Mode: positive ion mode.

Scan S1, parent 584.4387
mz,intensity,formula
86.0967,12,C5H12N+ from *CCCCCN
96.0809,71,C6H10N+
97.0654,13,C6H9O+
111.0442,17,C6H7O2+
113.1075,21,C6H13N2+
114.0915,216,C6H12NO+ from *C(=O)CCCCCN
115.0501,15,C4H7N2O2+
120.0811,13,C8H10N+
130.1595,16,C8H20N+
132.1021,21,C6H14NO2+ from *NCCCCCC(=O)O
136.0756,46,C8H10NO+
209.1649,122,C12H21N2O+
226.1921,15,C12H24N3O+
227.1756,91,C12H23N2O2+ from *C(=O)CCCCCNC(=O)CCCCCN
228.1595,155,C12H22NO3+ from *CCCCCC(=O)NCCCCCC(=O)O
245.1861,48,C12H25N2O3+ from *NCCCCCC(=O)NCCCCCC(=O)O
281.1162,12,
322.2489,86,C18H32N3O2+
340.2610,48,
341.2448,53,
358.2705,63,C18H36N3O4+ from *NCCCCCC(=O)NCCCCCC(=O)NCCCCCC(=O)O
435.3361,17,
453.3431,49,C24H45N4O4+ from *C(=O)CCCCCNC(=O)CCCCCNC(=O)CCCCCNC(=O)CCCCCN
454.3253,26,
471.3549,125,C24H47N4O5+ from *NCCCCCC(=O)NCCCCCC(=O)NCCCCCC(=O)NCCCCCC(=O)O
549.1564,15,
566.4271,72,C30H56N5O5+ loss of H2O
584.4388,999,C30H58N5O6+ (precursor)
[M+H]+ of C30H57N5O6, probably NCCCCCC(=O)NCCCCCC(=O)NCCCCCC(=O)NCCCCCC(=O)NCCCCCC(=O)O. Elutes at 0.7 min.
Structure candidates for C30H57N5O6 [M+H]+, most likely first: NCCCCCC(=O)NCCCCCC(=O)NCCCCCC(=O)NCCCCCC(=O)NCCCCCC(=O)O: 79%; other: 21%

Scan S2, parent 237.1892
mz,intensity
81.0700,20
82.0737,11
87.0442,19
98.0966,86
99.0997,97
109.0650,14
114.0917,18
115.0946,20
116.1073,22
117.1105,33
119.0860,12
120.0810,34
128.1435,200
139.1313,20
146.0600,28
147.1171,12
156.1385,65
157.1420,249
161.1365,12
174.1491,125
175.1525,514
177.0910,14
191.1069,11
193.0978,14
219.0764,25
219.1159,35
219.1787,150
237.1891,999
The ion is C11H26NO4+. What was isolated is the M+1 isotope of that ion. Elutes at 0.8 min.

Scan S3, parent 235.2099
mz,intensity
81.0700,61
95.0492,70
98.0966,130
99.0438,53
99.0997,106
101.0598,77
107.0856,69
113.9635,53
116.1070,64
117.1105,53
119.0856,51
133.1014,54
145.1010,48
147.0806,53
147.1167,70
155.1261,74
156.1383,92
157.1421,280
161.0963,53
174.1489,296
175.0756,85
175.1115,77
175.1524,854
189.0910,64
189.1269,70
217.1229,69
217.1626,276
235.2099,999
The ion is C12H28NO3+. What was isolated is the M+1 isotope of that ion. Elutes at 0.8 min.

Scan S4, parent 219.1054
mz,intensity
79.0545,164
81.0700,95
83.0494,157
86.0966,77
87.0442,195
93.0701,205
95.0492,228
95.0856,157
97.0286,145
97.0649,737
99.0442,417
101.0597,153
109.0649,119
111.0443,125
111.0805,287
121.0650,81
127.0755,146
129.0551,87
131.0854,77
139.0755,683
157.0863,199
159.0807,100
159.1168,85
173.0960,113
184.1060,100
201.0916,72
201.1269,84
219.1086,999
Small ions: 157.0863 C8H13O3+, 129.0551 C6H9O3+, 127.0755 C7H11O2+, 111.0805 C7H11O+, 101.0597 C5H9O2+, 99.0442 C5H7O2+, 97.0649 C6H9O+, 95.0856 C7H11+, 87.0442 C4H7O2+, 83.0494 C5H7O+, 81.0700 C6H9+. No confident formula. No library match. Elutes at 0.9 min.

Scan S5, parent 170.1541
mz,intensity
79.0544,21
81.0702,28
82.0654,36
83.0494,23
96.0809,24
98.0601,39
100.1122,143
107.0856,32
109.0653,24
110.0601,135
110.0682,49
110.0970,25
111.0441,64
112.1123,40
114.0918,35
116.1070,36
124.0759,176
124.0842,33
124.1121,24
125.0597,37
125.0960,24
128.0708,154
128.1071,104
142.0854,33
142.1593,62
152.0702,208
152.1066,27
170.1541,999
The ion is C10H20NO+. May be an in-source fragment. Elutes at 2.3 min.

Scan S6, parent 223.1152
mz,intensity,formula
89.0599,34,
99.0441,29,
105.0699,37,C8H9+ loss of C5H10OS
107.0856,77,C8H11+ loss of C5H8OS
109.0650,38,C7H9O+ loss of C6H10S
117.0546,131,
119.0858,57,C9H11+ loss of C4H8OS
121.1012,32,
131.0855,52,C10H11+ loss of C3H8OS
135.0805,38,C9H11O+ loss of C4H8S
145.1014,71,C11H13+ loss of C2H6OS
147.1169,81,C11H15+ loss of C2H4OS
156.0937,28,
159.1172,35,C12H15+ loss of CH4OS
161.0967,32,C11H13O+ loss of C2H6S
163.0583,76,C10H11S+ loss of C3H8O
163.0757,31,
163.1119,89,C11H15O+ loss of C2H4S
165.0734,387,C10H13S+ loss of C3H6O
171.1170,58,C13H15+ loss of H4OS
172.1247,37,
177.0737,53,C11H13S+ loss of C2H6O
177.1267,31,C12H17O+ loss of CH2S
181.1049,42,C11H17S+ loss of C2H2O
189.1274,106,C13H17O+ loss of H2S
200.0769,74,
205.1026,52,
223.1155,999,C13H19OS+ (precursor)
Ion formula probably C13H19OS+. Elutes at 2.8 min.

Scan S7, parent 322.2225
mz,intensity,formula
81.0702,62,C6H9+
98.0965,318,C6H12N+
99.0441,51,C5H7O2+
103.0391,229,C4H7O3+
109.0649,45,C7H9O+
114.0915,101,C6H12NO+
116.1072,66,C6H14NO+
120.0811,55,C8H10N+
130.1593,240,C8H20N+ loss of C7H12O6
131.1625,46,
138.1281,73,C9H16N+ loss of C6H16O6
156.1386,955,C9H18NO+ loss of C6H14O5
160.1332,82,C8H18NO2+ loss of C7H14O4
174.1490,344,C9H20NO2+ loss of C6H12O4
218.1392,129,C10H20NO4+ loss of C5H12O2
218.1754,999,C11H24NO3+ loss of C4H8O3
236.1859,273,C11H26NO4+ loss of C4H6O2
258.1146,47,
260.1865,102,C13H26NO4+ loss of C2H6O2
269.1026,57,
276.1238,47,
277.1169,62,
280.1765,99,C12H26NO6+ loss of C3H6
287.1070,52,
290.1199,115,
304.1194,119,
304.1512,56,
305.1117,87,
Ion C15H32NO6+, likely [M+H]+ of C15H31NO6; structure open. Elutes at 2.9 min.

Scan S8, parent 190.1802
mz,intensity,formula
88.0758,32,C4H10NO+ loss of C6H14O
100.1122,30,C6H14N+ loss of C4H10O2
109.1015,20,
111.0804,15,
116.1071,29,C6H14NO+ loss of C4H10O
120.0810,25,
127.0753,29,
129.0911,33,
130.1227,108,C7H16NO+ loss of C3H8O
134.1176,25,
137.0056,35,
137.0596,19,
137.0962,20,
142.1592,677,C9H20N+ loss of CH4O2
155.0708,27,
155.1068,46,
162.0907,14,
172.0752,20,
172.1334,17,
172.1696,37,C10H22NO+ loss of H2O
173.0811,19,
190.1802,999,C10H24NO2+ (precursor)
Ion C10H24NO2+, likely [M+H]+ of C10H23NO2; structure open. Elutes at 3.8 min.
Structure candidates for C10H23NO2 [M+H]+, most likely first: N-butyl-N-(2-hydroxyethyl)butan-1-amine oxide, CCCC[N+]([O-])(CCO)CCCC (in silico): 8%; 2-(dibutylamino)ethane-1,1-diol, CCCCN(CCCC)CC(O)O: 4%; other: 88%

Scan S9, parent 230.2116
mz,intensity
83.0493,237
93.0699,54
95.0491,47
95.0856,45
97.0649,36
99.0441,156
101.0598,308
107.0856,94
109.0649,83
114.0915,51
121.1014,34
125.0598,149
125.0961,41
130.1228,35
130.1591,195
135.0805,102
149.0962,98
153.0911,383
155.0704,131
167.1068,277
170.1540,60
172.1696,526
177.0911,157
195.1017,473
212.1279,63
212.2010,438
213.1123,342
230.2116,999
Ion C13H28NO2+, likely [M+H]+ of C13H27NO2; structure open. Elutes at 3.9 min.

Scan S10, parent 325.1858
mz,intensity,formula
81.0701,577,C6H9+
85.0649,257,C5H9O+
87.0442,294,C4H7O2+
89.0598,999,C4H9O2+
95.0492,312,C6H7O+
97.0649,226,C6H9O+
99.0441,357,C5H7O2+
99.0806,854,C6H11O+
103.0390,263,C4H7O3+
107.0855,295,C8H11+
109.0649,386,C7H9O+
119.0856,253,C9H11+
123.0806,261,
125.0598,342,C7H9O2+
133.0860,937,C6H13O3+ loss of C8H16O5
135.0804,278,C9H11O+ loss of C5H18O7
143.1069,392,C8H15O2+ loss of C6H14O6
145.1013,269,C11H13+ loss of C3H16O8
149.0963,248,C10H13O+ loss of C4H16O7
161.0962,316,C11H13O+ loss of C3H16O7
173.0963,276,C12H13O+ loss of C2H16O7
177.0909,234,C11H13O2+ loss of C3H16O6
243.1381,234,
261.1120,273,
289.1454,271,
307.1185,337,
307.1578,272,
325.1862,252,C14H29O8+ (precursor)
Ion C14H29O8+, likely [M+H]+ of C14H28O8; structure open. Elutes at 4.4 min.

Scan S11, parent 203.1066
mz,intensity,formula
93.0700,77,C7H9+ loss of C6H6O2
95.0856,84,C7H11+ loss of C6H4O2
105.0699,116,C8H9+ loss of C5H6O2
107.0856,136,C8H11+ loss of C5H4O2
108.0889,225,
111.0441,152,C6H7O2+ loss of C7H8
119.0856,200,C9H11+ loss of C4H4O2
122.1046,97,
127.0577,131,
133.1012,190,C10H13+ loss of C3H2O2
141.1274,94,
142.0779,86,
145.1013,112,C11H13+ loss of C2H2O2
147.1169,294,C11H15+ loss of C2O2
150.0997,298,
157.1014,263,C12H13+ loss of CH2O2
159.1170,115,C12H15+ loss of CO2
160.0884,179,C11H12O+•
161.0963,833,C11H13O+ loss of C2H2O
161.1325,154,
168.1102,901,
170.1091,146,
175.1119,455,C12H15O+ loss of CO
185.0963,96,C13H13O+ loss of H2O
185.1327,140,
186.1209,103,
188.0831,96,C12H12O2+•
203.1070,999,C13H15O2+ (precursor)
Ion formula probably C13H15O2+. Elutes at 4.5 min.

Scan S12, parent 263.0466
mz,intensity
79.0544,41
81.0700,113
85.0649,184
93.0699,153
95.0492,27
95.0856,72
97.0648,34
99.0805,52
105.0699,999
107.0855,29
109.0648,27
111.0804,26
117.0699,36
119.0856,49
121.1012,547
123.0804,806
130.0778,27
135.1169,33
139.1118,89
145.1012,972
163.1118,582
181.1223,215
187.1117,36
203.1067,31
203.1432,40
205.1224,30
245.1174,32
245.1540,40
Small ions: 105.0699 C8H9+, 93.0699 C7H9+, 81.0700 C6H9+. No confident formula. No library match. Elutes at 5.8 min.

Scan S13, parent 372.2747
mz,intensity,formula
81.0701,399,C6H9+
85.0286,677,C4H5O2+
93.0700,147,C7H9+
95.0492,140,C6H7O+
95.0856,470,C7H11+
99.0441,225,C5H7O2+
105.0700,329,C8H9+
107.0856,167,C8H11+
109.0649,195,C7H9O+
109.1013,167,C8H13+
121.1012,196,
123.0805,235,
133.1013,173,C10H13+
145.1013,322,C11H13+
149.0962,135,C10H13O+
151.0755,148,C9H11O2+
151.1482,203,C11H19+
163.1119,349,C11H15O+
165.0912,215,C10H13O2+
175.1483,134,C13H19+ loss of C7H19NO5
181.1223,157,C11H17O2+ loss of C9H21NO3
183.1020,153,C10H15O3+ loss of C10H23NO2
301.1805,183,
319.1545,263,
319.1914,309,
337.1649,394,
337.2025,203,
372.2755,999,C20H38NO5+ (precursor)
Ion formula probably C20H38NO5+. Elutes at 6.3 min.

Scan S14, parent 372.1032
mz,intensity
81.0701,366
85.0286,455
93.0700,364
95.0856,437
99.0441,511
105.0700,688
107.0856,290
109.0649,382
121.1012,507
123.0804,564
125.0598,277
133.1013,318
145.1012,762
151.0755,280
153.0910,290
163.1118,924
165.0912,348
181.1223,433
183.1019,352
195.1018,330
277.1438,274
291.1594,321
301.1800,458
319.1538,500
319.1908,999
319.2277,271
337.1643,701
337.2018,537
Small ions: 165.0912 C10H13O2+, 163.1118 C11H15O+, 153.0910 C9H13O2+, 151.0755 C9H11O2+, 145.1012 C11H13+, 133.1013 C10H13+, 125.0598 C7H9O2+, 109.0649 C7H9O+, 107.0856 C8H11+, 105.0700 C8H9+, 99.0441 C5H7O2+, 95.0856 C7H11+, 93.0700 C7H9+, 85.0286 C4H5O2+, 81.0701 C6H9+. No confident formula. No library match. Elutes at 6.4 min.

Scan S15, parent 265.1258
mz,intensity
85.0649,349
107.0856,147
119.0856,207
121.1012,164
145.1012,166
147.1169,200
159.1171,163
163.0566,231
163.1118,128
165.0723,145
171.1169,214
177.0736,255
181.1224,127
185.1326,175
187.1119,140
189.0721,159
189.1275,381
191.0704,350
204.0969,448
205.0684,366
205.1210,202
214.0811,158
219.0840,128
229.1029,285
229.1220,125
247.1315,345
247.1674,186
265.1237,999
Precursor loses C2H6O to 219.0840. Small ions: 171.1169 C13H15+, 163.1118 C11H15O+, 159.1171 C12H15+, 147.1169 C11H15+, 145.1012 C11H13+, 119.0856 C9H11+, 107.0856 C8H11+, 85.0649 C5H9O+. Candidate ion formulas, none certain: C15H21O2S+, score 0.19. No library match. Elutes at 6.9 min.

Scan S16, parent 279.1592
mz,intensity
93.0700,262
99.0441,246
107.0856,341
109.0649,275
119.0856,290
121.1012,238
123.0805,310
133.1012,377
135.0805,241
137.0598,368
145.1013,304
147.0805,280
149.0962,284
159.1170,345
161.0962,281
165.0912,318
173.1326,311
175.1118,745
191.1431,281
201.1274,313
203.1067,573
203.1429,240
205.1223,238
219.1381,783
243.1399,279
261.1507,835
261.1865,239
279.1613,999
Precursor loses C2H4O2 to 219.1381, C6H10O4 to 133.1012. Small ions: 173.1326 C13H17+, 165.0912 C10H13O2+, 159.1170 C12H15+, 149.0962 C10H13O+, 145.1013 C11H13+, 137.0598 C8H9O2+, 135.0805 C9H11O+, 133.1012 C10H13+, 119.0856 C9H11+, 109.0649 C7H9O+, 107.0856 C8H11+, 99.0441 C5H7O2+, 93.0700 C7H9+. No confident formula. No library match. Elutes at 7.4 min.

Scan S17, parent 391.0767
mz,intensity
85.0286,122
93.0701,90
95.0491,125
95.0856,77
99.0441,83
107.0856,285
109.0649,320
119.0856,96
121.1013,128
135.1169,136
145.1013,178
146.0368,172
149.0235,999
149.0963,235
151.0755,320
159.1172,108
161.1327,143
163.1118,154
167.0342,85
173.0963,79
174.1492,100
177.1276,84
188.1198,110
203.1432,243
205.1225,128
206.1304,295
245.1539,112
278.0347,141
Small ions: 174.1492 C9H20NO2+, 163.1118 C11H15O+, 161.1327 C12H17+, 159.1172 C12H15+, 151.0755 C9H11O2+, 149.0963 C10H13O+, 145.1013 C11H13+, 135.1169 C10H15+, 119.0856 C9H11+, 109.0649 C7H9O+, 107.0856 C8H11+, 99.0441 C5H7O2+, 95.0856 C7H11+, 95.0491 C6H7O+, 93.0701 C7H9+, 85.0286 C4H5O2+. Candidate ion formulas, none certain: C20H20ClO4S+, score 0.26; C14H21ClNaO9+, score 0.15. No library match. Elutes at 7.6 min.

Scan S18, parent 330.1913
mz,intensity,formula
85.0285,53,C4H5O2+
95.0856,48,C7H11+
97.0649,323,C6H9O+
99.0441,35,
107.0492,52,C7H7O+
107.0857,35,
109.0648,33,
109.1013,38,
123.0804,29,
125.0598,47,C7H9O2+
135.1169,43,C10H15+ loss of C6H13NO6
137.0963,102,C9H13O+ loss of C7H15NO5
151.1119,53,C10H15O+ loss of C6H13NO5
153.1275,136,C10H17O+ loss of C6H11NO5
155.1068,250,C9H15O2+ loss of C7H13NO4
159.1170,29,
165.0913,43,C10H13O2+ loss of C6H15NO4
169.1223,43,C10H17O2+ loss of C6H11NO4
174.1854,31,
177.1272,41,C12H17O+ loss of C4H11NO5
193.1225,35,
195.1381,999,C12H19O2+ loss of C4H9NO4
197.1173,31,
239.1280,166,C13H19O4+ loss of C3H9NO2
277.1803,38,
295.1356,138,
295.1867,44,
330.1899,48,C16H28NO6+ (precursor)
Ion C16H28NO6+, likely [M+NH4]+ of C16H24O6; structure open. Elutes at 7.7 min.

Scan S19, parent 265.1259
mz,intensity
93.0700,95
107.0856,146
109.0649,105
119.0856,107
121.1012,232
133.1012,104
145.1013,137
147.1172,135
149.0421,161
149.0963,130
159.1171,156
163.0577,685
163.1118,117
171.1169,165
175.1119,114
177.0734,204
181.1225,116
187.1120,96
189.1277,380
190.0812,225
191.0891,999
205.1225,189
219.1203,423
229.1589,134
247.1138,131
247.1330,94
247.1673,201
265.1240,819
Precursor loses CH2O2 to 219.1203. Candidate ion formulas, none certain: C15H21O2S+, score 0.89. If C15H21O2S+: assigned ions: 219.1203 C14H19S+, 205.1225 C13H17O2+, 191.0891 C12H15S+, 189.1277 C13H17O+, 187.1120 C13H15O+, 181.1225 C11H17O2+, 177.0734 C11H13S+, 175.1119 C12H15O+, 171.1169 C13H15+, 163.1118 C11H15O+, 163.0577 C10H11S+, 159.1171 C12H15+, 149.0963 C10H13O+, 149.0421 C9H9S+, 147.1172 C11H15+, 145.1013 C11H13+, 133.1012 C10H13+, 119.0856 C9H11+, 109.0649 C7H9O+, 107.0856 C8H11+, 93.0700 C7H9+. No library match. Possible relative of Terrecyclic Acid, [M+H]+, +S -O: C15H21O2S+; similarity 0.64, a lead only. Elutes at 7.7 min.

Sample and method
Source given for the study: environmental samples
Acquired on: Q Exactive
Study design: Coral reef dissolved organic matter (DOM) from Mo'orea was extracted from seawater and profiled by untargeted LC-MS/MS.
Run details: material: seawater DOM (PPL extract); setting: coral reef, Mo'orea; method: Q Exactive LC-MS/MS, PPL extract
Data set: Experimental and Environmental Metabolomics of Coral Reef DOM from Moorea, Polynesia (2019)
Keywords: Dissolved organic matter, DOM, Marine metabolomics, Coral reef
